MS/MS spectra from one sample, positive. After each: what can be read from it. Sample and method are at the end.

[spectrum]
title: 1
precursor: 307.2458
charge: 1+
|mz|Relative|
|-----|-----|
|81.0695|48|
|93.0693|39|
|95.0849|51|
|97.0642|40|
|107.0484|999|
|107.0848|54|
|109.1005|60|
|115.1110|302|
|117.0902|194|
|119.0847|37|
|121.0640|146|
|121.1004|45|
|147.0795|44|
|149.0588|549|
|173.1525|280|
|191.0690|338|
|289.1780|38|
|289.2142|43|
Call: Likely formula C16H34O5 ([M+H]+, ion C16H35O5+). Estimated probability 0.79. It comes off at 8.7 min.
Ranked candidates for C16H34O5 [M+H]+: CCCCOCC(C)OCC(C)OCC(C)OCC(C)O, p=0.10; 2-[2-[2-(2-butoxypropoxy)propoxy]propoxy]propan-1-ol, CCCCOC(C)COC(C)COC(C)COC(C)CO, p=0.04; none of these, p=0.86
Annotated peaks: 81.0695 C6H9+; 95.0849 C7H11+; 97.0642 C6H9O+; 107.0484 C7H7O+; 107.0848 C8H11+; 109.1005 C8H13+; 115.1110 C7H15O+; 117.0902 C6H13O2+; 121.0640 C8H9O+; 121.1004 C9H13+; 173.1525 C10H21O2+

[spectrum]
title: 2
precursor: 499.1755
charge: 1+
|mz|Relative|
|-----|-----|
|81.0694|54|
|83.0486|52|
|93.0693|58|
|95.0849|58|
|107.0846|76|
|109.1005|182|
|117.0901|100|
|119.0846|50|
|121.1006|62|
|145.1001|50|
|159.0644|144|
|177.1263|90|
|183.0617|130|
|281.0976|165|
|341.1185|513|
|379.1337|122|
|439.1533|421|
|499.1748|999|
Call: Ion formula probably C21H32NaO12+. Estimated probability 0.60. It comes off at 8.8 min.
Annotated peaks: 81.0694 C6H9+; 83.0486 C5H7O+; 93.0693 C7H9+; 95.0849 C7H11+; 107.0846 C8H11+; 109.1005 C8H13+; 117.0901 C6H13O2+; 119.0846 C9H11+; 121.1006 C9H13+; 145.1001 C11H13+; 159.0644 C7H11O4+; 177.1263 C12H17O+; 183.0617 C7H12NaO4+; 281.0976 C12H18NaO6+; 341.1185 C14H22NaO8+; 379.1337 C17H24NaO8+; 439.1533 C19H28NaO10+ (loss of C2H4O2); 499.1748 C21H32NaO12+ precursor

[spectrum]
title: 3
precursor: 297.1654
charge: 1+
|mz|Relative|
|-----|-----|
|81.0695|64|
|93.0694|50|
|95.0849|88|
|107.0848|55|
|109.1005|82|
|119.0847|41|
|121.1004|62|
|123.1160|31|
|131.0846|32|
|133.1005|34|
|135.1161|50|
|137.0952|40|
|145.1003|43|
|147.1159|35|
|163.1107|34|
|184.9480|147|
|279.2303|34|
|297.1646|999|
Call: Likely formula C14H26O5 ([M+Na]+, ion C14H26NaO5+). Another ion of the same compound would help confirm this. Estimated probability 0.90. It comes off at 8.9 min.
Annotated peaks: 81.0695 C6H9+; 93.0694 C7H9+; 95.0849 C7H11+; 107.0848 C8H11+; 109.1005 C8H13+; 119.0847 C9H11+; 121.1004 C9H13+; 123.1160 C9H15+; 131.0846 C10H11+; 133.1005 C10H13+; 135.1161 C10H15+; 137.0952 C9H13O+; 145.1003 C11H13+; 147.1159 C11H15+; 163.1107 C11H15O+; 297.1646 C14H26NaO5+ precursor

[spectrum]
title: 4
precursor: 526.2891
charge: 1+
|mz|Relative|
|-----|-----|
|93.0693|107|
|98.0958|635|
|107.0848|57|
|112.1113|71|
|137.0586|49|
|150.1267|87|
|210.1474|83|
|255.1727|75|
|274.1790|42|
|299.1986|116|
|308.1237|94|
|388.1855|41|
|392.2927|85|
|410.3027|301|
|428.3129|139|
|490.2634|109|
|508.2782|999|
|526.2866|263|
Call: Likely formula C27H44NO7P ([M+H]+, ion C27H45NO7P+). Estimated probability 0.73. It comes off at 8.9 min.
Annotated peaks: 93.0693 C7H9+; 98.0958 C6H12N+; 107.0848 C8H11+; 112.1113 C7H14N+; 137.0586 C8H9O2+; 150.1267 C10H16N+; 210.1474 C12H20NO2+; 255.1727 C18H23O+; 274.1790 C17H24NO2+; 299.1986 C20H27O2+; 308.1237 C12H23NO6P+; 388.1855 C18H31NO6P+; 428.3129 C27H42NO3+ (loss of H3PO4); 508.2782 C27H43NO6P+ (loss of H2O); 526.2866 C27H45NO7P+ precursor

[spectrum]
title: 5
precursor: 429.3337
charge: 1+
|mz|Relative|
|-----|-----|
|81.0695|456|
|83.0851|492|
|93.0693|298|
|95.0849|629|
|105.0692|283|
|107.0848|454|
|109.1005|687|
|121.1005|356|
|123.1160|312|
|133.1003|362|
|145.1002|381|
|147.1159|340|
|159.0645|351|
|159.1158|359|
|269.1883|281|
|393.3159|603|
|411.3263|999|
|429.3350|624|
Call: Ion formula C28H45O3+; adduct and structure open. Likely class: Steroids and steroid derivatives. Estimated probability 1.00. It comes off at 9.0 min.
Annotated peaks: 81.0695 C6H9+; 83.0851 C6H11+; 93.0693 C7H9+; 95.0849 C7H11+; 105.0692 C8H9+; 107.0848 C8H11+; 109.1005 C8H13+; 121.1005 C9H13+; 123.1160 C9H15+; 133.1003 C10H13+; 145.1002 C11H13+; 147.1159 C11H15+; 159.1158 C12H15+; 269.1883 C19H25O+; 429.3350 C28H45O3+ precursor

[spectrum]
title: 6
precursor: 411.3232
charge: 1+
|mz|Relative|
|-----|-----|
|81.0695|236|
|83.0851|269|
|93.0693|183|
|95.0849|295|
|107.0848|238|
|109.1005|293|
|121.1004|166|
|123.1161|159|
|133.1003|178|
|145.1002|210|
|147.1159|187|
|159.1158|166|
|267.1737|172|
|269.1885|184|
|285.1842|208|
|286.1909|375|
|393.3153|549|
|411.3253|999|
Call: Ion formula probably C28H43O2+. Likely class: Steroids and steroid derivatives. Estimated probability 0.79. It comes off at 9.0 min.
Annotated peaks: 81.0695 C6H9+; 83.0851 C6H11+; 93.0693 C7H9+; 95.0849 C7H11+; 107.0848 C8H11+; 109.1005 C8H13+; 121.1004 C9H13+; 123.1161 C9H15+; 133.1003 C10H13+; 145.1002 C11H13+; 147.1159 C11H15+; 159.1158 C12H15+; 269.1885 C19H25O+; 286.1909 C19H26O2+•; 411.3253 C28H43O2+ precursor

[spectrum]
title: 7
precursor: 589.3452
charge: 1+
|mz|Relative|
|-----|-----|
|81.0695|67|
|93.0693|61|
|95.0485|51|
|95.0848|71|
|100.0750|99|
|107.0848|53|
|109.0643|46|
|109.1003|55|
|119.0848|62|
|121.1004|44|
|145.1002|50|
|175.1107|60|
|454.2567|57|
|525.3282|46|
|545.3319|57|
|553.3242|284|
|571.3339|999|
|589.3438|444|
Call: Mass differences fit H2O to 571.3339, 2 H2O to 553.3242. Tentative formulas, best first: C32H49N2O8+ (100% of fragment height). Top candidate: [M+H]+ of C32H48N2O8. Assuming C32H49N2O8+: peaks explained: 571.3339 C32H47N2O7+, 553.3242 C32H45N2O6+, 525.3282 C31H45N2O5+, 454.2567 C27H36NO5+, 175.1107 C12H15O+, 145.1002 C11H13+, 121.1004 C9H13+, 119.0848 C9H11+, 109.1003 C8H13+, 109.0643 C7H9O+, 107.0848 C8H11+, 100.0750 C5H10NO+, 95.0848 C7H11+, 95.0485 C6H7O+, 93.0693 C7H9+, 81.0695 C6H9+. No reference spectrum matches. It comes off at 9.1 min.

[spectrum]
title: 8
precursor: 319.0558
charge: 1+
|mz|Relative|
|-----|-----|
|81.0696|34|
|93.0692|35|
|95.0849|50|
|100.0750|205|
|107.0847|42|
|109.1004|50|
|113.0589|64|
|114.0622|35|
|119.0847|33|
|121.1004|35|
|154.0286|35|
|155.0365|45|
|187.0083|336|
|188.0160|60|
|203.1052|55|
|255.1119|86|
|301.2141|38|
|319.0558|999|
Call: Ion formula probably C10H20N2NaO2S3+. Estimated probability 0.61. It comes off at 9.1 min.
Ranked candidates for C10H20N2O2S3 [M+Na]+: CCN(CC)C(=O)SSSC(=O)N(CC)CC (in silico), p=0.07; CCN(CC)C(=S)OSOC(=S)N(CC)CC (in silico), p=0.03; none of these, p=0.90
Annotated peaks: 81.0696 C6H9+; 93.0692 C7H9+; 95.0849 C7H11+; 100.0750 C5H10NO+; 107.0847 C8H11+; 109.1004 C8H13+; 113.0589 C6H9O2+; 119.0847 C9H11+; 121.1004 C9H13+; 188.0160 C5H11NNaOS2+; 255.1119 C10H20N2NaO2S+ (loss of S2); 319.0558 C10H20N2NaO2S3+ precursor

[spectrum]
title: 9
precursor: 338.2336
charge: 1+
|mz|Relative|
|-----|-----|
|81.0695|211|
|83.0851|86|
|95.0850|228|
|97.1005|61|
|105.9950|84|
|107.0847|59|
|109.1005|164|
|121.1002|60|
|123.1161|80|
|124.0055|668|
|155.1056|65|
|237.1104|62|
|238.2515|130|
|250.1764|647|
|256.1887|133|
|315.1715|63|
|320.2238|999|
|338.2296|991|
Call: Mass differences fit H2O to 320.2238. Fragments with one fitting formula: 123.1161 C9H15+, 121.1002 C9H13+, 109.1005 C8H13+, 107.0847 C8H11+, 97.1005 C7H13+, 95.0850 C7H11+, 83.0851 C6H11+, 81.0695 C6H9+. No confident formula. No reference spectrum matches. It comes off at 9.2 min.

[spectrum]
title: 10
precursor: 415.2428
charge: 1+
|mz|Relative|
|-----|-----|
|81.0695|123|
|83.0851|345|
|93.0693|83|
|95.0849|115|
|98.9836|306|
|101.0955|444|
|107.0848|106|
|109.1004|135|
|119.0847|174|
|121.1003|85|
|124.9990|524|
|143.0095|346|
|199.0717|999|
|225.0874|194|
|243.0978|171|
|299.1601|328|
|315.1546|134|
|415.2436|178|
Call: [M+H]+ of C18H39O8P; probably bis(2-butoxyethyl) 2-(3-hydroxybutoxy)ethyl phosphate, CCCCOCCOP(=O)(OCCOCCCC)OCCOCCC(C)O or a near isomer. Likely class: Organic phosphoric acids and derivatives. Estimated probability 0.80. It comes off at 9.2 min.
Annotated peaks: 81.0695 C6H9+; 83.0851 C6H11+; 93.0693 C7H9+; 95.0849 C7H11+; 98.9836 H4O4P+; 101.0955 C6H13O+; 107.0848 C8H11+; 109.1004 C8H13+; 119.0847 C9H11+; 121.1003 C9H13+; 124.9990 C2H6O4P+; 143.0095 C2H8O5P+; 199.0717 C6H16O5P+; 225.0874 C8H18O5P+; 243.0978 C8H20O6P+; 299.1601 C12H28O6P+; 315.1546 C12H28O7P+; 415.2436 C18H40O8P+ precursor

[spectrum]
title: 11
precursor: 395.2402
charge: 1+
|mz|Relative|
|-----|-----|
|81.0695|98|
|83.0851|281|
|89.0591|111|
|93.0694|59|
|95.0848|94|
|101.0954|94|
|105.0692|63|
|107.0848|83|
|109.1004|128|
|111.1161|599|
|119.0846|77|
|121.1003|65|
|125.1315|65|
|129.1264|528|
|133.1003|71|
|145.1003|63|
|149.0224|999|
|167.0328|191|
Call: Likely formula C22H34O6 ([M+H]+, ion C22H35O6+). Estimated probability 0.70. It comes off at 9.2 min.
Ranked candidates for C22H34O6 [M+H]+: CCC=CCC=CCC(O)C1CC(O)C(C=CC(O)CC=CCCC(=O)O)O1, p=0.07; delta18-13-NeuroF, CCC(O)C=CC(O)C1CC(O)C(CC=CCC=CCC=CCCC(=O)O)O1, p=0.03; none of these, p=0.90
Annotated peaks: 81.0695 C6H9+; 83.0851 C6H11+; 93.0694 C7H9+; 95.0848 C7H11+; 101.0954 C6H13O+; 105.0692 C8H9+; 107.0848 C8H11+; 109.1004 C8H13+; 111.1161 C8H15+; 119.0846 C9H11+; 121.1003 C9H13+; 125.1315 C9H17+; 129.1264 C8H17O+; 133.1003 C10H13+; 145.1003 C11H13+; 149.0224 C8H5O3+; 167.0328 C8H7O4+

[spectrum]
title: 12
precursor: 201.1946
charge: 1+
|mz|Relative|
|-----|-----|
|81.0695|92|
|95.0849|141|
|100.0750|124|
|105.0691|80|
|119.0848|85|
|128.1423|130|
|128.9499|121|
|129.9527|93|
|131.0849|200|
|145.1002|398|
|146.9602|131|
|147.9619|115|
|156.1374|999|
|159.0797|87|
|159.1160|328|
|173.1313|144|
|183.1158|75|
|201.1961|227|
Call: Ion formula probably C11H25N2O+. This spectrum alone may not be enough to confirm it. It comes off at 9.3 min.

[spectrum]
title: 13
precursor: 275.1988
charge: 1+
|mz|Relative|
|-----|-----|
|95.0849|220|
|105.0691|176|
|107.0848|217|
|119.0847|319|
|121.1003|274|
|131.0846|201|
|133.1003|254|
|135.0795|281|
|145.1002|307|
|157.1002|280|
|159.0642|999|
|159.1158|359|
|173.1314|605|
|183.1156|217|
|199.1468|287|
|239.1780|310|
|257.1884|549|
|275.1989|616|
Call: Ion formula C18H27O2+; adduct and structure open. Estimated probability 1.00. It comes off at 9.3 min.
Annotated peaks: 95.0849 C7H11+; 105.0691 C8H9+; 107.0848 C8H11+; 119.0847 C9H11+; 121.1003 C9H13+; 131.0846 C10H11+; 133.1003 C10H13+; 135.0795 C9H11O+; 145.1002 C11H13+; 157.1002 C12H13+; 159.1158 C12H15+; 173.1314 C13H17+; 199.1468 C15H19+ (loss of C3H8O2); 239.1780 C18H23+ (loss of 2 H2O); 257.1884 C18H25O+ (loss of H2O); 275.1989 C18H27O2+ precursor

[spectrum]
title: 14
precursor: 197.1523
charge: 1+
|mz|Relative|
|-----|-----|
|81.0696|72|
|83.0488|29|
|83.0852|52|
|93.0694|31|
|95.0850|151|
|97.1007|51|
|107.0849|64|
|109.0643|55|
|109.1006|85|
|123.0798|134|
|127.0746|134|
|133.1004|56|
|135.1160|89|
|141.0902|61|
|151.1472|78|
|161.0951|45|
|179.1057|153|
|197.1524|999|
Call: Ion formula C12H21O2+; adduct and structure open. Estimated probability 1.00. It comes off at 9.4 min.
Annotated peaks: 81.0696 C6H9+; 83.0488 C5H7O+; 83.0852 C6H11+; 93.0694 C7H9+; 95.0850 C7H11+; 97.1007 C7H13+; 107.0849 C8H11+ (loss of C4H10O2); 109.0643 C7H9O+ (loss of C5H12O); 109.1006 C8H13+ (loss of C4H8O2); 123.0798 C8H11O+ (loss of C4H10O); 127.0746 C7H11O2+ (loss of C5H10); 133.1004 C10H13+ (loss of C2H8O2); 135.1160 C10H15+ (loss of C2H6O2); 141.0902 C8H13O2+ (loss of C4H8); 151.1472 C11H19+ (loss of CH2O2); 197.1524 C12H21O2+ precursor

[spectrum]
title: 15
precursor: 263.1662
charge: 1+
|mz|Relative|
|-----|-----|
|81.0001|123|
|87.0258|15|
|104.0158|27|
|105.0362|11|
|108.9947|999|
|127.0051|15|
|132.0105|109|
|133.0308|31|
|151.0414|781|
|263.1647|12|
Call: Tentative formulas, best first: C13H27O3S+ (81% of fragment height). Top candidate: [M+H]+ of C13H26O3S. Assuming C13H27O3S+: main product ions: 151.0414 C5H11O3S+, 108.9947 C2H5O3S+, 81.0001 CH5O2S+. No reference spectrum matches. It comes off at 9.5 min.

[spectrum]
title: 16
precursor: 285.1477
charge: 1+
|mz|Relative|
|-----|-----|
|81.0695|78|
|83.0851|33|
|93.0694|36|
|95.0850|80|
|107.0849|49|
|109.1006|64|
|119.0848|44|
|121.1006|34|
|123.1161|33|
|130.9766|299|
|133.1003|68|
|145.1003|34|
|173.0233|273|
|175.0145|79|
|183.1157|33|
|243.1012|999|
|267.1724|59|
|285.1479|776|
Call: Mass differences fit C3H6 to 243.1012. Fragments with one fitting formula: 133.1003 C10H13+, 109.1006 C8H13+, 95.0850 C7H11+, 81.0695 C6H9+. No confident formula. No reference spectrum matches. It comes off at 9.5 min.

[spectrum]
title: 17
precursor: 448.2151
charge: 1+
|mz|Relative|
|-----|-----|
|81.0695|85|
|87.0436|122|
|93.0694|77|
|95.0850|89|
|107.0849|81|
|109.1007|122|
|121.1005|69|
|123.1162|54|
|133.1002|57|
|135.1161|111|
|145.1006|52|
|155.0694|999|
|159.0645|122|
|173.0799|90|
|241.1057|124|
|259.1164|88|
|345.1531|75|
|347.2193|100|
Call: Tentatively CC1CC(=O)OC(C)CC(=O)OC(C)CC(=O)OC(C)CC(=O)OC(C)CC(=O)O1 or a related isomer (C20H30O10, [M+NH4]+). Estimated probability 0.51. It comes off at 9.5 min.
Ranked candidates for C20H30O10 [M+NH4]+: CC1CC(=O)OC(C)CC(=O)OC(C)CC(=O)OC(C)CC(=O)OC(C)CC(=O)O1, p=0.41; none of these, p=0.59
Annotated peaks: 81.0695 C6H9+; 87.0436 C4H7O2+; 93.0694 C7H9+; 95.0850 C7H11+; 107.0849 C8H11+; 109.1007 C8H13+; 121.1005 C9H13+; 123.1162 C9H15+; 133.1002 C10H13+; 135.1161 C10H15+; 145.1006 C11H13+; 155.0694 C8H11O3+; 159.0645 C7H11O4+; 173.0799 C8H13O4+; 241.1057 C12H17O5+; 259.1164 C12H19O6+; 345.1531 C16H25O8+

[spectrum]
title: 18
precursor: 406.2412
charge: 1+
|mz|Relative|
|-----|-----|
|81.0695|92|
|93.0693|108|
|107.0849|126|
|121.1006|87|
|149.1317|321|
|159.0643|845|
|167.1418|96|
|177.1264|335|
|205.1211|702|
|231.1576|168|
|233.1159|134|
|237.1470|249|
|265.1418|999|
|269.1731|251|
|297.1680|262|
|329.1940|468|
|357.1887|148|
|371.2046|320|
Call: Mass differences fit H2O + NH3 to 371.2046. Fragments with one fitting formula: 167.1418 C11H19O+, 159.0643 C7H11O4+, 149.1317 C11H17+, 121.1006 C9H13+, 107.0849 C8H11+, 93.0693 C7H9+, 81.0695 C6H9+. Tentative formulas, best first: C19H36NO8+ (81% of fragment height). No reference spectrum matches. It comes off at 9.6 min.

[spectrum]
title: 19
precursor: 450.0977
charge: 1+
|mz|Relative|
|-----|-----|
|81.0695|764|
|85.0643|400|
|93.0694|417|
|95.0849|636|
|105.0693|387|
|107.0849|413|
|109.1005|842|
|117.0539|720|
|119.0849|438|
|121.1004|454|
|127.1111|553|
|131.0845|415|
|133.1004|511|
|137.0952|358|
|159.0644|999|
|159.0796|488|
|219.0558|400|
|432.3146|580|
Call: Fragments with one fitting formula: 159.0644 C7H11O4+, 137.0952 C9H13O+, 133.1004 C10H13+, 131.0845 C10H11+, 127.1111 C8H15O+, 121.1004 C9H13+, 119.0849 C9H11+, 117.0539 C5H9O3+, 109.1005 C8H13+, 107.0849 C8H11+, 105.0693 C8H9+, 95.0849 C7H11+, 93.0694 C7H9+, 85.0643 C5H9O+, 81.0695 C6H9+. Tentative formulas, best first: C24H20NO6S+ (90% of fragment height); C18H21NNaO11+ (90% of fragment height); C13H25NO14P+ (95% of fragment height). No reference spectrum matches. It comes off at 9.6 min.

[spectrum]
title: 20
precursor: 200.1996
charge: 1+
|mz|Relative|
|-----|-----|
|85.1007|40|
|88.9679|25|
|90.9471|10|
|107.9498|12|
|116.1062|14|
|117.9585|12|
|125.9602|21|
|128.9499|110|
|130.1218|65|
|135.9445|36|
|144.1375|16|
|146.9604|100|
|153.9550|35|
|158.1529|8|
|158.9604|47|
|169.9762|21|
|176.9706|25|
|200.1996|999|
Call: Ion formula probably C12H26NO+. It comes off at 9.6 min.

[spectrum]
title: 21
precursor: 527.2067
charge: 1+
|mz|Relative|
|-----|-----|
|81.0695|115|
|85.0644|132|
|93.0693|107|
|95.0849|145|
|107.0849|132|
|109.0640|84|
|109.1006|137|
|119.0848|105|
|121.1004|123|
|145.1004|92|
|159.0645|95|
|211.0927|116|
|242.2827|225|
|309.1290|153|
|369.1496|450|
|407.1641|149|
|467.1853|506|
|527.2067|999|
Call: Likely formula C23H36O12 ([M+Na]+, ion C23H36NaO12+). Likely class: Carboxylic acids and derivatives. Estimated probability 0.87. It comes off at 9.6 min.
Annotated peaks: 81.0695 C6H9+; 85.0644 C5H9O+; 93.0693 C7H9+; 95.0849 C7H11+; 107.0849 C8H11+; 109.0640 C7H9O+; 109.1006 C8H13+; 119.0848 C9H11+; 121.1004 C9H13+; 145.1004 C11H13+; 159.0645 C7H11O4+; 211.0927 C9H16NaO4+; 309.1290 C14H22NaO6+; 369.1496 C16H26NaO8+; 407.1641 C19H28NaO8+; 467.1853 C21H32NaO10+ (loss of C2H4O2); 527.2067 C23H36NaO12+ precursor

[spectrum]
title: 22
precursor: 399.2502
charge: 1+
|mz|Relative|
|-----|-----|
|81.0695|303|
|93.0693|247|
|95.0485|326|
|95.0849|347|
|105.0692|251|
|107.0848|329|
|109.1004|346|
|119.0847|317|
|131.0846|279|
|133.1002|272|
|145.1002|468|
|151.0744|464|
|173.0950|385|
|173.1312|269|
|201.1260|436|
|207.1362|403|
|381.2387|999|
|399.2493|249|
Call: Likely formula C25H34O4 ([M+H]+, ion C25H35O4+). Estimated probability 0.76. It comes off at 9.6 min.
Annotated peaks: 81.0695 C6H9+; 93.0693 C7H9+; 95.0485 C6H7O+; 95.0849 C7H11+; 105.0692 C8H9+; 107.0848 C8H11+; 109.1004 C8H13+; 119.0847 C9H11+; 131.0846 C10H11+; 133.1002 C10H13+; 145.1002 C11H13+; 151.0744 C9H11O2+; 173.0950 C12H13O+; 173.1312 C13H17+; 201.1260 C14H17O+; 207.1362 C13H19O2+; 381.2387 C25H33O3+ (loss of H2O); 399.2493 C25H35O4+ precursor

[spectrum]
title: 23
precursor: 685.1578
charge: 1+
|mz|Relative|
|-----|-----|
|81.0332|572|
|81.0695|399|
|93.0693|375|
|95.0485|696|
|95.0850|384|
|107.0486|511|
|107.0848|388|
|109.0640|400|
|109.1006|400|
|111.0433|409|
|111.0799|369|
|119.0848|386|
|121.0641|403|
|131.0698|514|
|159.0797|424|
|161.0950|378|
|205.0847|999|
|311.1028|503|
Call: Tentative formulas, best first: C29H33O19+ (95% of fragment height). Top candidate: [M+H]+ of C29H32O19. Assuming C29H33O19+: main product ions: 205.0847 C12H13O3+, 161.0950 C11H13O+, 159.0797 C11H11O+, 131.0698 C6H11O3+, 121.0641 C8H9O+, 119.0848 C9H11+, 111.0799 C7H11O+, 111.0433 C6H7O2+, 109.1006 C8H13+, 109.0640 C7H9O+, 107.0848 C8H11+, 107.0486 C7H7O+, 95.0850 C7H11+, 95.0485 C6H7O+, 93.0693 C7H9+, 81.0695 C6H9+, 81.0332 C5H5O+. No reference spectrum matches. It comes off at 9.7 min.

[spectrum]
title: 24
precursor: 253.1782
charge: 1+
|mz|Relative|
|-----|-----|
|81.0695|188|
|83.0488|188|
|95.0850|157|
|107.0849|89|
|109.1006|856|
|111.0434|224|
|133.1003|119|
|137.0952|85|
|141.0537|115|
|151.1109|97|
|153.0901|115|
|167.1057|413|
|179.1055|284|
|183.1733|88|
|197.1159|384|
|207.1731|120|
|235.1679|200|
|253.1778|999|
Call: Likely formula C15H24O3 ([M+H]+, ion C15H25O3+). A better scan would help confirm this. Estimated probability 0.78. It comes off at 9.7 min.
Annotated peaks: 81.0695 C6H9+; 83.0488 C5H7O+; 95.0850 C7H11+; 107.0849 C8H11+; 109.1006 C8H13+; 111.0434 C6H7O2+; 133.1003 C10H13+; 137.0952 C9H13O+; 141.0537 C7H9O3+; 151.1109 C10H15O+; 153.0901 C9H13O2+; 167.1057 C10H15O2+ (loss of C5H10O); 179.1055 C11H15O2+ (loss of C4H10O); 183.1733 C12H23O+ (loss of C3H2O2); 197.1159 C11H17O3+ (loss of C4H8); 207.1731 C14H23O+ (loss of CH2O2); 235.1679 C15H23O2+ (loss of H2O); 253.1778 C15H25O3+ precursor

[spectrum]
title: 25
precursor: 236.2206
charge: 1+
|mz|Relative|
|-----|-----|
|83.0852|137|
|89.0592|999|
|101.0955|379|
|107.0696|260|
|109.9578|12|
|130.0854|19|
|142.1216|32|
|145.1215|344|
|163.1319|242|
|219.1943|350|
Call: [M+NH4]+ of C12H26O3, probably 1-[2-(2-butoxyethoxy)ethoxy]butane, CCCCOCCOCCOCCCC. Likely class: Organooxygen compounds. Estimated probability 0.80. It comes off at 9.8 min.
Ranked candidates for C12H26O3 [M+NH4]+: 1-[2-(2-butoxyethoxy)ethoxy]butane, CCCCOCCOCCOCCCC, p=0.80; none of these, p=0.20
Annotated peaks: 83.0852 C6H11+; 101.0955 C6H13O+; 107.0696 C4H11O3+; 163.1319 C8H19O3+ (loss of C4H11N); 219.1943 C12H27O3+ (loss of NH3)

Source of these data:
Source given for the study: environmental samples
Acquired on: Q Exactive
Study design: Non-targeted metabolomics of solid-phase extracted dissolved organic matter from seawater and sea spray aerosol produced in a marine aerosol reactor tank during induced phytoplankton blooms. Samples come from several bloom stages and blanks.
Preparation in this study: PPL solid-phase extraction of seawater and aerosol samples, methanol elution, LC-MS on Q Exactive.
Time: bloom 2A
Extract: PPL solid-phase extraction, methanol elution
Project: IIN - MART2018 Sea Spray Aerosol
Accession: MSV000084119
